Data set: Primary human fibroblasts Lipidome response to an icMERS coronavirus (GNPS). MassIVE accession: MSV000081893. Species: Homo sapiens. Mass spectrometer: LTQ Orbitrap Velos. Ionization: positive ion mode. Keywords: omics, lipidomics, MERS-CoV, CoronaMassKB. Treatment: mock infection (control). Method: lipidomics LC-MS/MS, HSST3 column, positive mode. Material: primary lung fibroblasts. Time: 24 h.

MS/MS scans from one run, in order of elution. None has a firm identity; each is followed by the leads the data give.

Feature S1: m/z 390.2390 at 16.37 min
292.202 68 C16H26N3O2+
306.214 999 C17H28N3O2+
307.169 210
362.323 51
372.326 60
Identity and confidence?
Best ion formula, uncertain: C21H32N3O4+. This scan alone may not settle the call. Estimated probability 0.84.

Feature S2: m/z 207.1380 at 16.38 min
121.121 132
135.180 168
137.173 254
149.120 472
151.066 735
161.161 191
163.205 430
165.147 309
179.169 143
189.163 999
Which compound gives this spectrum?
Best ion formula, uncertain: C13H19O2+. This scan alone may not settle the call. Much of the strong signal is not assigned to this ion.

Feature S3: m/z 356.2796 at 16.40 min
121.065 360 C8H9O+
133.086 180
139.075 60 C8H11O2+
165.091 485 C10H13O2+
209.117 49
227.127 999 C12H19O4+
320.255 57 C20H34NO2+
Best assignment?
Tentatively CC(C)(C)CC(C)(C)c1ccc(OCCOCCOCCO)cc1 or a related isomer (C20H34O4, [M+NH4]+). Likely class: Benzene and substituted derivatives. Estimated probability 0.52.
Chance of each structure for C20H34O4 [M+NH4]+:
CC(C)(C)CC(C)(C)c1ccc(OCCOCCOCCO)cc1: 38%
CCCCCC(C)(C)c1ccc(OCCOCCOCCO)cc1: 6%
something else: 56%

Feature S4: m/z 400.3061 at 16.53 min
121.065 291 C8H9O+
133.086 191
165.091 366 C10H13O2+
177.112 47
183.101 45 C10H15O3+
209.117 115 C12H17O3+
271.154 999 C14H23O5+
277.216 68
383.278 40 C22H39O5+
Which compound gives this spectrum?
Tentatively Triton X-45(n=4), CC(C)(C)CC(C)(C)c1ccc(OCCOCCOCCOCCO)cc1 or a related isomer (C22H38O5, [M+NH4]+). Estimated probability 0.52.
Chance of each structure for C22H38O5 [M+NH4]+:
Triton X-45(n=4), CC(C)(C)CC(C)(C)c1ccc(OCCOCCOCCOCCO)cc1: 43%
CCCCCC(C)(C)c1ccc(OCCOCCOCCOCCO)cc1: 4%
something else: 53%

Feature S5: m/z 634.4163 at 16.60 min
191.077 75
209.102 76 C8H17O6+
233.202 73
235.111 340 C17H15O+
277.224 436
279.132 178
321.227 285 C16H33O6+
323.176 103 C25H23+
505.290 612
617.448 999
Which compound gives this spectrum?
Ion formula C32H60NO11+; adduct and structure open. This scan alone may not settle the call. Estimated probability 0.90.

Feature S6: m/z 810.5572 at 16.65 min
121.065 153 C8H9O+
131.070 109 C6H11O3+
133.086 999 C6H13O3+
147.080 144 C10H11O+
149.096 77 C10H13O+
165.091 149 C10H13O2+
177.112 220 C8H17O4+
247.205 546 C17H27O+
273.221 72 C19H29O+
291.231 660 C19H31O2+
Which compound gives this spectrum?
Tentatively CCCCCCCCCc1ccc(OCCOCCOCCOCCOCCOCCOCCOCCOCCOCCOCCOCCOCCO)cc1 or a related isomer (C41H76O14, [M+NH4]+). Likely class: Phenol ethers. Estimated probability 0.53.
Chance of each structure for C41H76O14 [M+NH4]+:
CCCCCCCCCc1ccc(OCCOCCOCCOCCOCCOCCOCCOCCOCCOCCOCCOCCOCCO)cc1: 22%
CCC(C)CCC(CC)c1ccc(OCCOCCOCCOCCOCCOCCOCCOCCOCCOCCOCCOCCOCCO)cc1: 6%
CCCCCCC(C)(C)c1ccc(OCCOCCOCCOCCOCCOCCOCCOCCOCCOCCOCCOCCOCCO)cc1: 5%
CCCCCC(C)(CC)c1ccc(OCCOCCOCCOCCOCCOCCOCCOCCOCCOCCOCCOCCOCCO)cc1: 4%
something else: 63%

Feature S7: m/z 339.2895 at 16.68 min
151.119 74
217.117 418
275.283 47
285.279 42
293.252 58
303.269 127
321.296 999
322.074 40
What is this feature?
Ion formula C21H39O3+; adduct and structure open. This scan alone may not settle the call. Much of the strong signal is not assigned to this ion.

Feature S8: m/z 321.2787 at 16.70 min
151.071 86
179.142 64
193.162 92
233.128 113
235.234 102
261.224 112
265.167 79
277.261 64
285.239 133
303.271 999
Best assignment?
Best ion formula, uncertain: C21H37O2+.
